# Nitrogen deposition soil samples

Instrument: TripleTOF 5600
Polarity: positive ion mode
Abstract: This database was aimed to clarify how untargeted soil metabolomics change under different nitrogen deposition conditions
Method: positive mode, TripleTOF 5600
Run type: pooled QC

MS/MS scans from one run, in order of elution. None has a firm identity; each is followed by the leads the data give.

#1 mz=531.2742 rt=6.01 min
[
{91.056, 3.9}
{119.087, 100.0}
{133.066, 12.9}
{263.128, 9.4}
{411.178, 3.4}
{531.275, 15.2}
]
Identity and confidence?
Formula candidates: C33H39O6+ (score 0.39, explains 93%).

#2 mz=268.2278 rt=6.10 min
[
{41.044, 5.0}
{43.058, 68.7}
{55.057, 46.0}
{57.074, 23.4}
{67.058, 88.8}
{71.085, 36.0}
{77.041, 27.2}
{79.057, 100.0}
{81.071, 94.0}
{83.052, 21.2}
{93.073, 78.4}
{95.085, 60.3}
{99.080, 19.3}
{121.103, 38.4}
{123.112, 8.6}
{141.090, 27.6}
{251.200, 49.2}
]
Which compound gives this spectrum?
Neutral losses: NH3 to 251.200. Fragments: 95.085 C7H11+, 81.071 C6H9+. The ion is C16H30NO2+. Some main peaks are unassigned, so the spectrum may be mixed.

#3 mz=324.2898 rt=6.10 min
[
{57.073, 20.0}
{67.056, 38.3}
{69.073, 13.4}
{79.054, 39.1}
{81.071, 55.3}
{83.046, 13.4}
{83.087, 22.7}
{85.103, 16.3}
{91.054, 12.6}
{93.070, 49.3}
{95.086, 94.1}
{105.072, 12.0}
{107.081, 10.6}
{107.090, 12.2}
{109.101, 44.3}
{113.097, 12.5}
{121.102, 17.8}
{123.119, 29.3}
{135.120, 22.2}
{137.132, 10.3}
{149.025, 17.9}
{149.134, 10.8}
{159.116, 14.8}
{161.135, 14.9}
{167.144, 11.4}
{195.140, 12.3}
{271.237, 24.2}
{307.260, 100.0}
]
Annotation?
Peaks explained: 109.101 C8H13+, 95.086 C7H11+, 93.070 C7H9+, 81.071 C6H9+. The ion is C20H38NO2+. Estimated probability 1.00.

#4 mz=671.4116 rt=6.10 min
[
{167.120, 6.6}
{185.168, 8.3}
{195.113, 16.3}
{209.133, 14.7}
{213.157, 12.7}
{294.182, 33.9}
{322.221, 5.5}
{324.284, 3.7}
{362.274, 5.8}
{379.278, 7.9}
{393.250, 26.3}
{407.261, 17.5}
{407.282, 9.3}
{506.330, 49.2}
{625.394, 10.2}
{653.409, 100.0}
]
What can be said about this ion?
Fragment formulas: 653.409 C35H53N6O6+, 294.182 C15H24N3O3+, 209.133 C16H17+, 195.113 C10H15N2O2+, 167.120 C9H15N2O+. C35H55N6O7+; most likely C35H54N6O7 as [M+H]+. No structure assigned. Estimated probability 0.74.

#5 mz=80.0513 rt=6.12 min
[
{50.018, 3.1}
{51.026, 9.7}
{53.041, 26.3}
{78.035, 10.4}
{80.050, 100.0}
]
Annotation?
Neutral losses: HCN to 53.041. The ion is C5H6N+.

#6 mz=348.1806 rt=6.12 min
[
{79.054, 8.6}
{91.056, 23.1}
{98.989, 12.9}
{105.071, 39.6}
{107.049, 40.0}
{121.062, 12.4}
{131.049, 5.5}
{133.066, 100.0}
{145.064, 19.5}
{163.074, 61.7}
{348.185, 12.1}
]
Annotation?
Main product ions: 163.074 C10H11O2+, 133.066 C9H9O+. C19H26NO5+; most likely C19H22O5 as [M+NH4]+. No structure assigned. Estimated probability 0.73.
Possible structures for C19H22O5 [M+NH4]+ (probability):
- OCC(O)COc1ccc(Cc2ccc(OCC3CO3)cc2)cc1 (0.09)
- OCC(O)COc1ccccc1Cc1ccccc1OCC1CO1 (0.06)
- OCC(O)COc1ccccc1Cc1ccc(OCC2CO2)cc1 (0.05)
- something else (0.80)

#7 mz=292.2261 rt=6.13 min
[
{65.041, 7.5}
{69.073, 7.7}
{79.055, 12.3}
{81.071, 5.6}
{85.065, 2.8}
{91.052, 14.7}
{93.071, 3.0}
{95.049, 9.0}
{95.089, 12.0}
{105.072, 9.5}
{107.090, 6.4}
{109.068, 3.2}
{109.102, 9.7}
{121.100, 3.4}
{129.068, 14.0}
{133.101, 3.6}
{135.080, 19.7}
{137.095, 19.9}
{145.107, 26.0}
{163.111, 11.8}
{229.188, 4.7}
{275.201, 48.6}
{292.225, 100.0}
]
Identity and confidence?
Neutral losses: NH3 to 275.201. Fragment formulas: 275.201 C18H27O2+, 137.095 C9H13O+, 135.080 C9H11O+, 79.055 C6H7+. Tentative composition C18H30NO2+. Estimated probability 0.83.

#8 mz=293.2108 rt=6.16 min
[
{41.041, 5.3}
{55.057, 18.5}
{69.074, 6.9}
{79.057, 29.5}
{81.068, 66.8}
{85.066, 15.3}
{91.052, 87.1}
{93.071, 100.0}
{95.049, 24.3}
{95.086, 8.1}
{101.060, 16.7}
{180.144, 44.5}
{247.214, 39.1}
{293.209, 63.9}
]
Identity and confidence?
Fragment formulas: 101.060 C5H9O2+, 95.086 C7H11+, 95.049 C6H7O+, 93.071 C7H9+, 85.066 C5H9O+. C18H29O3+; most likely C18H28O3 as [M+H]+. No structure assigned.
